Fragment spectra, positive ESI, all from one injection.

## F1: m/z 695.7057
247.2769: 70; 264.2672: 1000 "C18H34N+"; 265.2721: 80; 282.2774: 133 "C18H36NO+"; 614.6142: 99; 632.6305: 595 "C42H82NO2+ (C2H9NO lost)"; 633.6371: 158
C44H91N2O3+; most likely C44H87NO3 as [M+NH4]+. No structure assigned.

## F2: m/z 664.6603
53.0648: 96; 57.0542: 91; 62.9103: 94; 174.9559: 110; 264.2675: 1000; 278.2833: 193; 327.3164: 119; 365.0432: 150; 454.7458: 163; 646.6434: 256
Candidate ion formulas, none certain: C43H86NO3+ 0.15.

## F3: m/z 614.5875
273.2948: 152; 319.8738: 143; 369.3493: 1000 "C27H45+"; 406.0737: 157
[M+NH4]+ of C41H72O2; a weak lead is Cholesteryl Myristate, CCCCCCCCCCCCCC(=O)OC1CCC2(C)C(=CCC3C2CCC2(C)C(C(C)CCCC(C)C)CCC32)C1 or something close to it. Class: Steroids and steroid derivatives.
Possible structures for C41H72O2 [M+NH4]+ (probability): Cholesteryl Myristate, CCCCCCCCCCCCCC(=O)OC1CCC2(C)C(=CCC3C2CCC2(C)C(C(C)CCCC(C)C)CCC32)C1 (67%); CCCCCCCCCCCCCC(=O)OC1CCC2(C)C(=CCC3C2CCC2(C)C(CCCCCCCC)CCC32)C1 (8%); CCCCCCCCCCCC(=O)OC1CCC2(C)C(=CCC3C2CCC2(C)C(C(C)CCC(CC)C(C)C)CCC32)C1 (6%); CCCCCCCCCCCCC(=O)OC1CCC2(C)C(=CCC3C2CCC2(C)C(C(C)CCC(C)C(C)C)CCC32)C1 (6%); none of these (13%)

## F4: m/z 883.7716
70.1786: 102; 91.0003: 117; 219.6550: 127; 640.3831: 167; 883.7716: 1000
Composition C55H104NaO6+; not identified further. This ion alone may not settle the call.

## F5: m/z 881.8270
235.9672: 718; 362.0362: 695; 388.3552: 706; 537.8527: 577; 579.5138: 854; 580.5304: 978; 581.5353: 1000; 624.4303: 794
Best ion formula, uncertain: C54H109N2O6+. This ion alone may not settle the call.

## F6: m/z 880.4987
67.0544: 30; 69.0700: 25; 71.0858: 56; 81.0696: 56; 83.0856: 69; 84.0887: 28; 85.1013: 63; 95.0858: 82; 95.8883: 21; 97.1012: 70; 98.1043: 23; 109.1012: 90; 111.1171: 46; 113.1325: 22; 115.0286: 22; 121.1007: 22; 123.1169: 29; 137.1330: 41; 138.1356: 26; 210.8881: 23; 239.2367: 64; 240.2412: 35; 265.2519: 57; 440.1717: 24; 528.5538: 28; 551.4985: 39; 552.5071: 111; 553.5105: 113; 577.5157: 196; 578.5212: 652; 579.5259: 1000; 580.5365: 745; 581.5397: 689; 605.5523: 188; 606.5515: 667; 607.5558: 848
No confident match or formula.

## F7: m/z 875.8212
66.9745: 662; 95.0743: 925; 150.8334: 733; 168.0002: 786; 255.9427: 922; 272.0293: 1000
Best ion formula, uncertain: C55H107N2O5+. This ion alone may not settle the call. Much of the strong signal is not assigned to this ion.

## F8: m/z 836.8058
69.0683: 45; 71.0839: 125; 71.0883: 43; 81.0680: 24; 83.0836: 69; 85.0992: 111; 85.1050: 25; 95.0834: 32; 97.0990: 92; 109.0989: 29; 111.1145: 55; 123.1143: 21; 307.2983: 24; 537.5226: 232 "C35H69O3+"; 551.5019: 119 "C35H67O4+"; 563.5381: 1000 "C37H71O3+"; 577.5171: 100; 591.5694: 21
Best ion formula, uncertain: C53H106NO5+.

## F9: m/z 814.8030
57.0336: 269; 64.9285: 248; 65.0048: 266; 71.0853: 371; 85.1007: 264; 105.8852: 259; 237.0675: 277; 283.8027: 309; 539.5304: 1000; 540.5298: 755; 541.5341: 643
Unassigned.

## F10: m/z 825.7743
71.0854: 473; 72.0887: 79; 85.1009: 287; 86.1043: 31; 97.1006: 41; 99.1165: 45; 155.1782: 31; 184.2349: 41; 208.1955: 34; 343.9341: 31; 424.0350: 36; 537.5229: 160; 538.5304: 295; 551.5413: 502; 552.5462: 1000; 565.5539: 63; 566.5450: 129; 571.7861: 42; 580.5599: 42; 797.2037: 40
Not annotated.

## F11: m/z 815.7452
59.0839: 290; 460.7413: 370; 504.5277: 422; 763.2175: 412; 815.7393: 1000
Composition C51H100NaO5+; not identified further. This ion alone may not settle the call.

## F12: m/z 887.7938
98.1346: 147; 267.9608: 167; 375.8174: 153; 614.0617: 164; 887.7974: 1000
Best ion formula, uncertain: C56H104NO6+. What was isolated is the M+1 isotope of that ion.

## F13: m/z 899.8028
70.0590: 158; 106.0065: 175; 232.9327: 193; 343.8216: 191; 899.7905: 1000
Composition C56H108NaO6+; not identified further. This ion alone may not settle the call.

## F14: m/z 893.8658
71.0855: 568 "C5H11+"; 85.1009: 404 "C6H13+"; 479.5750: 416; 592.5630: 527 "C38H74NO3+"; 593.5709: 1000; 594.5768: 456; 620.5929: 410 "C40H78NO3+"; 625.0706: 379; 627.7092: 371
Best ion formula, uncertain: C56H113N2O5+. This ion alone may not settle the call.

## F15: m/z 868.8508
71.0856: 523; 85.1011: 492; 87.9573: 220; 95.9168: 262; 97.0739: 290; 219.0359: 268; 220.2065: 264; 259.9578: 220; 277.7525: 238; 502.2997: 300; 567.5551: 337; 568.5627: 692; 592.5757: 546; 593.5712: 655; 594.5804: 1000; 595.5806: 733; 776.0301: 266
Unknown.

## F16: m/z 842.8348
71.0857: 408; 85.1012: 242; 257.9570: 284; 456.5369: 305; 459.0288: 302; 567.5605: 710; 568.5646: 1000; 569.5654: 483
Unknown.

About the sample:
Organism or sample type: Homo sapiens
Instrument: Thermo Q Exactive Orbitrap
Strain: CWR22res
Material: prostate cancer cells
Genotype: THEM6 overexpression
Extract: butanol-methanol 1:1
Run details: chromatography: Reversed phase; Acquity CSH C18 (100 x 2.1mm, 1.7um); condition: CWR22res_T6_OE
Project: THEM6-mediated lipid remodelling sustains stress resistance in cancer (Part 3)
